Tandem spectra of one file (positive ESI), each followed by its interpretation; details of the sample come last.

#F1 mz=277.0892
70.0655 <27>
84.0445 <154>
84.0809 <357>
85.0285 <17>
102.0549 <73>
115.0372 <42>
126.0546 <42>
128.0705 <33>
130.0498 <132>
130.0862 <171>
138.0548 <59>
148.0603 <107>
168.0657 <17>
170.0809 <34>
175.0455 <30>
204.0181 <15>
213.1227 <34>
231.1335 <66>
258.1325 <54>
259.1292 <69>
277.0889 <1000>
Mass differences fit C6H10O5 to 115.0372. Fragments with one fitting formula: 138.0548 C7H8NO2+, 130.0862 C6H12NO2+, 130.0498 C5H8NO3+, 128.0705 C6H10NO2+, 102.0549 C4H8NO2+, 84.0809 C5H10N+, 84.0445 C4H6NO+, 70.0655 C4H8N+. No confident formula. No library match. tR 0.3 min.

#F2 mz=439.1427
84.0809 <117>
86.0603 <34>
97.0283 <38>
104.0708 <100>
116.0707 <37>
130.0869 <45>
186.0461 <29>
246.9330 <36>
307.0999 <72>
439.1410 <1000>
Mass differences fit C5H8O4 to 307.0999. Fragments with one fitting formula: 130.0869 C6H12NO2+, 116.0707 C5H10NO2+, 104.0708 C4H10NO2+, 97.0283 C5H5O2+, 86.0603 C4H8NO+, 84.0809 C5H10N+. Ranked ion formulas (unconfirmed): C22H23N4O4S+ 0.22. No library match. tR 0.3 min.

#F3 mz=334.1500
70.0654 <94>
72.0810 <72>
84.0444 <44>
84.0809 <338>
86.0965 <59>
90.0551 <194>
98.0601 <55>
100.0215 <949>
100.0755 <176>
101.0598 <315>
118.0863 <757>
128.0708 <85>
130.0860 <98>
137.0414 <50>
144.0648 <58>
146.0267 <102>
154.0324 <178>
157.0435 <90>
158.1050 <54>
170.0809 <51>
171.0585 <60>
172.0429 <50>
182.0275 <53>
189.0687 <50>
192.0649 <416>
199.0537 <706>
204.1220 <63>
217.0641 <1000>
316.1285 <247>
Fragments with one fitting formula: 144.0648 C6H10NO3+, 130.0860 C6H12NO2+, 128.0708 C6H10NO2+, 118.0863 C5H12NO2+, 101.0598 C5H9O2+, 100.0755 C5H10NO+, 98.0601 C5H8NO+, 90.0551 C3H8NO2+, 86.0965 C5H12N+, 84.0809 C5H10N+, 72.0810 C4H10N+, 70.0654 C4H8N+. No confident formula. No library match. tR 0.5 min.

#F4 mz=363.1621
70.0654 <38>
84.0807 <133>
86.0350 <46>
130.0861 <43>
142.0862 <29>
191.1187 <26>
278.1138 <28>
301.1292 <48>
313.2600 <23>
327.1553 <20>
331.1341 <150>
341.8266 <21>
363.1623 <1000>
Fragments with one fitting formula: 142.0862 C7H12NO2+, 130.0861 C6H12NO2+, 84.0807 C5H10N+, 70.0654 C4H8N+. No confident formula. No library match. tR 0.5 min.

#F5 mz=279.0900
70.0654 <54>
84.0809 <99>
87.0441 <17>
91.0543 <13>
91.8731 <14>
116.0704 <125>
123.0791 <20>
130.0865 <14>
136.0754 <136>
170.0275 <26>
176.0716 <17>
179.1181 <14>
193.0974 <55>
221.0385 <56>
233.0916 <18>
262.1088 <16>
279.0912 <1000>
Fragments with one fitting formula: 91.0543 C7H7+, 87.0441 C4H7O2+, 84.0809 C5H10N+, 70.0654 C4H8N+. Ranked ion formulas (unconfirmed): C12H15N4O2S+ 0.22. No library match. tR 0.6 min.

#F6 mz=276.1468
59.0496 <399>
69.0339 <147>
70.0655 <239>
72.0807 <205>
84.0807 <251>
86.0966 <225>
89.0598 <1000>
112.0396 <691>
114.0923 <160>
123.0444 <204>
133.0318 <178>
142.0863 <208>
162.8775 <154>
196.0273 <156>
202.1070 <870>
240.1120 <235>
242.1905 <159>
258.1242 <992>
Fragments with one fitting formula: 142.0863 C7H12NO2+, 112.0396 C5H6NO2+, 89.0598 C4H9O2+, 86.0966 C5H12N+, 84.0807 C5H10N+, 72.0807 C4H10N+, 70.0655 C4H8N+, 69.0339 C4H5O+, 59.0496 C3H7O+. No confident formula. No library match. tR 0.6 min.

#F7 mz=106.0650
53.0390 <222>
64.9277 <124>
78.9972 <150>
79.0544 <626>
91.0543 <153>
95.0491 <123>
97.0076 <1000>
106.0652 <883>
Ion formula C7H8N+; adduct and structure open. This scan alone may not settle the call. tR 1.7 min.

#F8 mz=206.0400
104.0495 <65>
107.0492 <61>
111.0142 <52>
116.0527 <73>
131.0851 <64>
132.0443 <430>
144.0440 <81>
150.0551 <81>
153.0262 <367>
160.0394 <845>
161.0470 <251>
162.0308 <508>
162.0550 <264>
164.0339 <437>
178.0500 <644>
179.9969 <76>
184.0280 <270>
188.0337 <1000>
Fragments with one fitting formula: 104.0495 C7H6N+. No confident formula. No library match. tR 1.8 min.

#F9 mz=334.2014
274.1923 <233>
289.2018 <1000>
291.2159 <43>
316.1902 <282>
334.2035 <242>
Ion formula C19H28NO4+; adduct and structure open. This scan alone may not settle the call. tR 2.3 min.

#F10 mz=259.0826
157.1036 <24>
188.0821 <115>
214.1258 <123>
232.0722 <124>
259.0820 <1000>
Best ion formula, uncertain: C12H11N4O3+. tR 2.4 min.
Possible structures for C12H10N4O3 [M+H]+ (probability): Cc1cc2[nH]c3nc(=O)[nH]c(=O)c-3nc2c(O)c1C (in silico), p=14% | something else, p=86%
Fragment ions: 259.0820 = C12H11N4O3+ precursor | 232.0722 = C11H10N3O3+ (loss of HCN) | 188.0821 = C10H10N3O+ (loss of C2HNO2)

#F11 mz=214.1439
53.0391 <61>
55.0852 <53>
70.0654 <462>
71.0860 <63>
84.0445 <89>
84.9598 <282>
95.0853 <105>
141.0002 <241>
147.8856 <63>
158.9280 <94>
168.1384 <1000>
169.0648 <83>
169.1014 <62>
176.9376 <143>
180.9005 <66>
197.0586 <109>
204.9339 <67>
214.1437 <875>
Ion formula C11H20NO3+; adduct and structure open. This scan alone may not settle the call. tR 2.5 min.
Fragment ions: 214.1437 = C11H20NO3+ precursor | 168.1384 = C10H18NO+ (loss of CH2O2) | 95.0853 = C7H11+ (loss of C4H9NO3) | 84.0445 = C4H6NO+ (loss of C7H14O2) | 71.0860 = C5H11+ (loss of C6H9NO3) | 70.0654 = C4H8N+ (loss of C7H12O3) | 53.0391 = C4H5+ (loss of C7H15NO3)

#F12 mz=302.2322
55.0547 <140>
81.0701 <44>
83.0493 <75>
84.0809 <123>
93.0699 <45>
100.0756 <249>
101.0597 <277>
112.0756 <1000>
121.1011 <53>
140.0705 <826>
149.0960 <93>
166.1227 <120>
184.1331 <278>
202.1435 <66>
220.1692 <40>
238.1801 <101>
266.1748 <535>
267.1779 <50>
Best ion formula, uncertain: C16H32NO4+. tR 2.6 min.
Fragment ions: 238.1801 = C14H24NO2+ (loss of C2H8O2) | 220.1692 = C14H22NO+ (loss of C2H10O3) | 202.1435 = C10H20NO3+ (loss of C6H12O) | 184.1331 = C10H18NO2+ (loss of C6H14O2) | 166.1227 = C10H16NO+ (loss of C6H16O3) | 149.0960 = C10H13O+ (loss of C6H19NO3) | 140.0705 = C7H10NO2+ (loss of C9H22O2) | 121.1011 = C9H13+ (loss of C7H19NO4) | 112.0756 = C6H10NO+ (loss of C10H22O3) | 101.0597 = C5H9O2+ | 100.0756 = C5H10NO+ | 93.0699 = C7H9+ | 84.0809 = C5H10N+ | 83.0493 = C5H7O+ | 81.0701 = C6H9+ | 55.0547 = C4H7+

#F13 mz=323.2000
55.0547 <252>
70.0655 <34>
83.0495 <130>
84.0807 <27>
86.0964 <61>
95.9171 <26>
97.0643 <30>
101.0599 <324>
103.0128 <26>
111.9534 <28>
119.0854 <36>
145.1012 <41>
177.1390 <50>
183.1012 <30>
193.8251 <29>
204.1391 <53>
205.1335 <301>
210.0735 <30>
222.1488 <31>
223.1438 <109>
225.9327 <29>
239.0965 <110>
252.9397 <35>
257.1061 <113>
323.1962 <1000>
Fragments with one fitting formula: 145.1012 C11H13+, 119.0854 C9H11+, 101.0599 C5H9O2+, 86.0964 C5H12N+, 84.0807 C5H10N+, 83.0495 C5H7O+, 70.0655 C4H8N+, 55.0547 C4H7+. No confident formula. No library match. tR 2.8 min.

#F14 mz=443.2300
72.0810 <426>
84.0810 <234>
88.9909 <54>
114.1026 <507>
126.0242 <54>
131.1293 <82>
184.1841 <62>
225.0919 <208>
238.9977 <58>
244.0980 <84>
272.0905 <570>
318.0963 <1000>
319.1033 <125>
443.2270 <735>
Best ion formula, uncertain: C23H31N4O5+. tR 3.1 min.
Fragment ions: 443.2270 = C23H31N4O5+ precursor | 319.1033 = C14H15N4O5+ (loss of C9H16) | 318.0963 = C14H14N4O5+• | 225.0919 = C15H13O2+ | 131.1293 = C5H15N4+ | 114.1026 = C5H12N3+ | 84.0810 = C5H10N+ | 72.0810 = C4H10N+

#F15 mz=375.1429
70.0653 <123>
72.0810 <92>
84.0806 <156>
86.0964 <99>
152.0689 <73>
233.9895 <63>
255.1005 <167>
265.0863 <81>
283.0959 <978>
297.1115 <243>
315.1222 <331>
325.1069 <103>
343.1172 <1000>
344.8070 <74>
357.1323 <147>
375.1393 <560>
Mass differences fit H2O to 357.1323, CH4O to 343.1172, C2H4O2 to 315.1222. Fragments with one fitting formula: 86.0964 C5H12N+, 84.0806 C5H10N+, 72.0810 C4H10N+, 70.0653 C4H8N+. No confident formula. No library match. tR 3.1 min.

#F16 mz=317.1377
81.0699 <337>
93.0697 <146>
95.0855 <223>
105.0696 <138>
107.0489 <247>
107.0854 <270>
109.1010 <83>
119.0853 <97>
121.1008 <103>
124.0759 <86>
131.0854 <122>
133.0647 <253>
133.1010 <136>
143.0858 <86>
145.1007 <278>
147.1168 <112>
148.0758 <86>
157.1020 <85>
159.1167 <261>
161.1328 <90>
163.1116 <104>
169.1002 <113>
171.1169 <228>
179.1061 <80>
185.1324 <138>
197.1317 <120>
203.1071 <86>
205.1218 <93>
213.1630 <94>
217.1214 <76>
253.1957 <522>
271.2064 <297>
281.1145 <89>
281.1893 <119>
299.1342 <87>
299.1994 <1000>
Ion formula C18H21O5+; adduct and structure open. Another ion of the same compound would help confirm this. tR 3.3 min.
Fragment ions: 217.1214 = C14H17O2+ (loss of C4H4O3) | 205.1218 = C13H17O2+ (loss of C5H4O3) | 203.1071 = C13H15O2+ (loss of C5H6O3) | 197.1317 = C15H17+ (loss of C3H4O5) | 185.1324 = C14H17+ (loss of C4H4O5) | 179.1061 = C11H15O2+ (loss of C7H6O3) | 171.1169 = C13H15+ (loss of C5H6O5) | 169.1002 = C13H13+ (loss of C5H8O5) | 163.1116 = C11H15O+ (loss of C7H6O4) | 161.1328 = C12H17+ (loss of C6H4O5) | 159.1167 = C12H15+ (loss of C6H6O5) | 157.1020 = C12H13+ (loss of C6H8O5) | 147.1168 = C11H15+ (loss of C7H6O5) | 145.1007 = C11H13+ (loss of C7H8O5) | 143.0858 = C11H11+ (loss of C7H10O5) | 133.1010 = C10H13+ (loss of C8H8O5) | 133.0647 = C9H9O+ (loss of C9H12O4) | 131.0854 = C10H11+ (loss of C8H10O5) | 121.1008 = C9H13+ (loss of C9H8O5) | 119.0853 = C9H11+ (loss of C9H10O5) | 109.1010 = C8H13+ | 107.0854 = C8H11+ | 107.0489 = C7H7O+ | 105.0696 = C8H9+ | 95.0855 = C7H11+ | 93.0697 = C7H9+ | 81.0699 = C6H9+

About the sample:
Species: Mus musculus
Instrument: Q Exactive
Study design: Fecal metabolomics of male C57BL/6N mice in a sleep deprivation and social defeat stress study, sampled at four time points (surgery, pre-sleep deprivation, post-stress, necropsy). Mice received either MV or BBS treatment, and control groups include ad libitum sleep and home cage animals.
Extract: methanol-water (1:1)
Material: stool
Time: surgery
Strain: C57BL/6N
Method: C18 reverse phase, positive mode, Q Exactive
Treatment: BBS (control)
Sleep: ad libitum
Latitude and longitude as deposited: 42.06 N, 87.67 W
Title: ONR Primary - Stool
Repository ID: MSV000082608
